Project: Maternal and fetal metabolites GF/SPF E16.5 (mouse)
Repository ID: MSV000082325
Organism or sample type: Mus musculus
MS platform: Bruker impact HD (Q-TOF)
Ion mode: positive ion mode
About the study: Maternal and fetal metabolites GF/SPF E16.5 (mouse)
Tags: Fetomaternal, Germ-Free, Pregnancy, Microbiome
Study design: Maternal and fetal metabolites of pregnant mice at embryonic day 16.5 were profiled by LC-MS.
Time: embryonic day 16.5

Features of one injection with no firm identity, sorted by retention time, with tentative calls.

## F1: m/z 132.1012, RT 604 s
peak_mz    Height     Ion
86.0953    70         C5H12N+
88.9997    6
97.0080    6
100.0122   9
111.0191   17
112.0015   7
121.0240   7
121.9649   5
132.1007   100        precursor
ID: C6H14NO2+; most likely C6H13NO2 as [M+H]+. No structure assigned. Likely class: Carboxylic acids and derivatives. A better scan would help confirm this.
Structure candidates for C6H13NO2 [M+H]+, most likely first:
Leucine, CC(C)CC(N)C(=O)O 45%
Isoleucine, CCC(C)C(N)C(=O)O 9%
none of these 46%

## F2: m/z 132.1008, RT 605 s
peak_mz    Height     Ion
86.0957    97         C5H12N+
87.0986    10
88.0000    12
98.0095    8
109.1338   4
111.0155   8
112.0168   25
120.9658   9
121.9653   21
132.1015   100        precursor
ID: C6H14NO2+; most likely C6H13NO2 as [M+H]+. No structure assigned. Likely class: Carboxylic acids and derivatives. A better scan would help confirm this.
Structure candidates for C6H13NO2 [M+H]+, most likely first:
Leucine, CC(C)CC(N)C(=O)O 45%
Isoleucine, CCC(C)C(N)C(=O)O 9%
none of these 46%

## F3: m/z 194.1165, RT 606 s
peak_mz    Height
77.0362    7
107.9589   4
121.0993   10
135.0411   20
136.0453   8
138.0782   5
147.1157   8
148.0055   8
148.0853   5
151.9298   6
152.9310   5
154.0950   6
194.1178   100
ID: Ion formula probably C11H16NO2+. A better scan would help confirm this.

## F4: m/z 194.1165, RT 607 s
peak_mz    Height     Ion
133.0811   4
134.0670   5
135.0442   40         C8H7O2+
141.9778   2
152.9358   13
170.9489   4
177.0990   4
194.1153   100        precursor
ID: Ion formula probably C11H16NO2+.

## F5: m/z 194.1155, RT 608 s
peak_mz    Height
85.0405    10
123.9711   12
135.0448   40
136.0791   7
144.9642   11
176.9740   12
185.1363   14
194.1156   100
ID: Ion formula probably C11H16NO2+. A better scan would help confirm this.

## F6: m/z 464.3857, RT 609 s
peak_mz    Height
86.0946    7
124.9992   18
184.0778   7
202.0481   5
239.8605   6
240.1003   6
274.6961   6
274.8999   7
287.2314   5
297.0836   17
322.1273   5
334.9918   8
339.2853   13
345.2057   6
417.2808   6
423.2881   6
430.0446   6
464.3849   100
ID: Fragments with one fitting formula: 86.0946 C5H12N+. Formula: undetermined. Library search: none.

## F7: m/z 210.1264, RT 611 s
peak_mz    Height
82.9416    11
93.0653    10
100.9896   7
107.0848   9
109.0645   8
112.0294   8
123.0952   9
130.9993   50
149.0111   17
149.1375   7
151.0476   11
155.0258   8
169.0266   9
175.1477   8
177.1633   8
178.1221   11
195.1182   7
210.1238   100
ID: Fragments with one fitting formula: 107.0848 C8H11+. Formula: undetermined. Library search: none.

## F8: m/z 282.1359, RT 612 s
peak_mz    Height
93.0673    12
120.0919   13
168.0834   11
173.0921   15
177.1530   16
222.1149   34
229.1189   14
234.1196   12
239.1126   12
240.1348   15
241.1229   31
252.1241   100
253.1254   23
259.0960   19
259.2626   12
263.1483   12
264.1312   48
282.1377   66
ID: Mass differences fit CH2O to 252.1241, C2H4O2 to 222.1149. Formula: undetermined. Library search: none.

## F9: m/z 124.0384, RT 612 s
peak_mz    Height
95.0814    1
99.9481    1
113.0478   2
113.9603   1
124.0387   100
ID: Ion formula probably C6H6NO2+.

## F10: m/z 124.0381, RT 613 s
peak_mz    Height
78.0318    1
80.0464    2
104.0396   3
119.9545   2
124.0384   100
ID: Ion formula probably C6H6NO2+.

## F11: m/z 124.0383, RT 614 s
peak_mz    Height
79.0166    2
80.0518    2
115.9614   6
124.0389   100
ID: Composition C6H6NO2+; not identified further. A better scan would help confirm this.

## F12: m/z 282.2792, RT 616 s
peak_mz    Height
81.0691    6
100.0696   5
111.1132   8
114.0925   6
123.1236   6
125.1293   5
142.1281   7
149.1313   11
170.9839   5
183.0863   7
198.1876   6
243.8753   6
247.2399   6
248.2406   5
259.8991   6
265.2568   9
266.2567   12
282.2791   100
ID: C18H36NO+; most likely C18H35NO as [M+H]+. No structure assigned.

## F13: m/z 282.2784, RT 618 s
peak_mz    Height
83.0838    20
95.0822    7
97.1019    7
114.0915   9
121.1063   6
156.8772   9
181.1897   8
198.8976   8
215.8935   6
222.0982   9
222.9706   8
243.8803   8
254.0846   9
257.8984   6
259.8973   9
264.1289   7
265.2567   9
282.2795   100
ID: Ion formula probably C18H36NO+.

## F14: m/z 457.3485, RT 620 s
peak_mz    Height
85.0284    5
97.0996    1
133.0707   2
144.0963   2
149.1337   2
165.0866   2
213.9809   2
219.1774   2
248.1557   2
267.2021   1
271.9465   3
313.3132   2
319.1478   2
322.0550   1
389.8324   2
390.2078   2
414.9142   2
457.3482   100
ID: Fragments with one fitting formula: 97.0996 C7H13+, 85.0284 C4H5O2+. Formula: undetermined. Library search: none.

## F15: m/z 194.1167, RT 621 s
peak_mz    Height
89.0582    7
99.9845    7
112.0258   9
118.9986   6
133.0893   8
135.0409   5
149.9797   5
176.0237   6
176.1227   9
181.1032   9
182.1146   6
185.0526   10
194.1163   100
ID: Ion formula probably C11H16NO2+. A better scan would help confirm this.

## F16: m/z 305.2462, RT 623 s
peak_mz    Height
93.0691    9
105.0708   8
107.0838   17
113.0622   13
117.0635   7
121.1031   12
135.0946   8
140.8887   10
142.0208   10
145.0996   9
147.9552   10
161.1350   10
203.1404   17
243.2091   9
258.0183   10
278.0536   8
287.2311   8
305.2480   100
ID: Composition C20H33O2+; not identified further.

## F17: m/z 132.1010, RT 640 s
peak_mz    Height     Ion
86.0949    91         C5H12N+
88.0049    4
89.0024    7
97.9979    7
100.0140   10
111.0197   20
112.0304   6
120.0226   6
132.1001   100        precursor
ID: Tentatively Leucine, CC(C)CC(N)C(=O)O or a related isomer (C6H13NO2, [M+H]+). Likely class: Carboxylic acids and derivatives. A better scan would help confirm this.
Structure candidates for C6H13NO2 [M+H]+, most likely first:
Leucine, CC(C)CC(N)C(=O)O 58%
Isoleucine, CCC(C)C(N)C(=O)O 8%
none of these 34%

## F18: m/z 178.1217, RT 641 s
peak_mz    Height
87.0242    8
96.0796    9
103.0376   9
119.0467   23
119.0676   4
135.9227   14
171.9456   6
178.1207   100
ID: Ion formula probably C11H16NO+.

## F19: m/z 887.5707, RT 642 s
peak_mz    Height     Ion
184.0713   21
203.1803   11
283.0161   25         C15H8O4P+
284.0182   5
305.9806   5
339.2875   7          C21H39O3+
341.3040   22         C21H41O3+
385.2751   13
505.2307   10
625.5217   21
626.5212   23
627.4537   7
627.5375   100        C38H76O4P+
628.5374   61
629.5475   23         C41H73O4+
630.5588   12
883.5128   13
884.5265   12
ID: Ion formula probably C47H84O13P+. Likely class: Glycerophospholipids. A better scan would help confirm this.

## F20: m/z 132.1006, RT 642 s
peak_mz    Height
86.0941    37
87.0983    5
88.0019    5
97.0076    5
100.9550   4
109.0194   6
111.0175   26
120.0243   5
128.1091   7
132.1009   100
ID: Ion formula probably C6H14NO2+.

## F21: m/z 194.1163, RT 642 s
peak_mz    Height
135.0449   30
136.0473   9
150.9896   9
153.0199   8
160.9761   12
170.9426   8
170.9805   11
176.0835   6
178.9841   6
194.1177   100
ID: Ion formula probably C11H16NO2+. A better scan would help confirm this.

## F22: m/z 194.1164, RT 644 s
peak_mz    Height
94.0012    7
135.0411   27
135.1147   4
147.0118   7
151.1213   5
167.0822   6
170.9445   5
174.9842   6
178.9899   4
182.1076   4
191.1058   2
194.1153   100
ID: Ion formula probably C11H16NO2+. A better scan would help confirm this.

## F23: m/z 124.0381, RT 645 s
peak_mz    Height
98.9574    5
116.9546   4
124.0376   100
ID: Composition C6H6NO2+; not identified further. A better scan would help confirm this.

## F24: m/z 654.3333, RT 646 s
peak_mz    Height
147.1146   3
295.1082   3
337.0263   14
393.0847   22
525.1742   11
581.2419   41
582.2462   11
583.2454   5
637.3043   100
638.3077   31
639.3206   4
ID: Mass differences fit NH3 to 637.3043. Ranked ion formulas (unconfirmed): C35H48N3O9+ 0.14. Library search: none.

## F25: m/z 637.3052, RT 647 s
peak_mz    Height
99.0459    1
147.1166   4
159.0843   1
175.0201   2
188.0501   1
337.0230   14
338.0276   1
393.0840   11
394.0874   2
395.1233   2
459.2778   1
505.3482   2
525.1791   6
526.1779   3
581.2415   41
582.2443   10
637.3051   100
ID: Mass differences fit C4H8 to 581.2415. Fragments with one fitting formula: 147.1166 C11H15+. Formula: undetermined. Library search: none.
